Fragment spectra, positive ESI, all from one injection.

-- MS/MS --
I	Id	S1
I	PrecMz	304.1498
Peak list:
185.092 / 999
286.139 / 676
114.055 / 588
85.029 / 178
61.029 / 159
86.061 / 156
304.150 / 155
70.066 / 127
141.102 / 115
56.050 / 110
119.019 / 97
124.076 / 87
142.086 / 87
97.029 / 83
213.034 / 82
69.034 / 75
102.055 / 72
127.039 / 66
Likely Nicotianamine, NC(CCNC(CCN1CCC1C(=O)O)C(=O)O)C(=O)O (C12H21N3O6, [M+H]+). Likely class: Carboxylic acids and derivatives. Estimated probability 0.72. Collision energy 27.5.
Possible structures for C12H21N3O6 [M+H]+ (probability): 72% Nicotianamine, NC(CCNC(CCN1CCC1C(=O)O)C(=O)O)C(=O)O | 28% other
Assigned peaks: 56.050: C3H6N+ | 61.029: C2H5O2+ | 69.034: C4H5O+ | 70.066: C4H8N+ | 85.029: C4H5O2+ | 86.061: C4H8NO+ | 97.029: C5H5O2+ | 102.055: C4H8NO2+ | 114.055: C5H8NO2+ (*CN1CCC1C(=O)O) | 124.076: C7H10NO+ | 127.039: C6H7O3+ | 141.102: C7H13N2O+ | 142.086: C7H12NO2+ | 185.092: C8H13N2O3+ | 286.139: C12H20N3O5+ loss of H2O | 304.150: precursor

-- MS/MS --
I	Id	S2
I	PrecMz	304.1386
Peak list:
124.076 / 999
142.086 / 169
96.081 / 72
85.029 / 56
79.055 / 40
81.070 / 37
C13H22NO7+; most likely C13H21NO7 as [M+H]+. No structure assigned. Estimated probability 0.77. Collision energy 27.5.
Assigned peaks: 79.055: C6H7+ | 85.029: C4H5O2+ | 96.081: C6H10N+ | 124.076: C7H10NO+ | 142.086: C7H12NO2+

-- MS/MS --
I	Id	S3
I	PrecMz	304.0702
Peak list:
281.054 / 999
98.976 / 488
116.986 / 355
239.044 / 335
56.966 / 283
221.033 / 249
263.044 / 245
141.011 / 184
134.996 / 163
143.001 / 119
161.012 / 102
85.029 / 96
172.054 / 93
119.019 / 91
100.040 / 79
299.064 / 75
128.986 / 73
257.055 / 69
By mass alone: 100.040 C4H6NO2+, 85.029 C4H5O2+. No formula scored well. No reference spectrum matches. Collision energy 27.5.

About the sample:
Source given for the study: Quercus aliena var. acutiserrata
Instrument: Q Exactive
Dataset: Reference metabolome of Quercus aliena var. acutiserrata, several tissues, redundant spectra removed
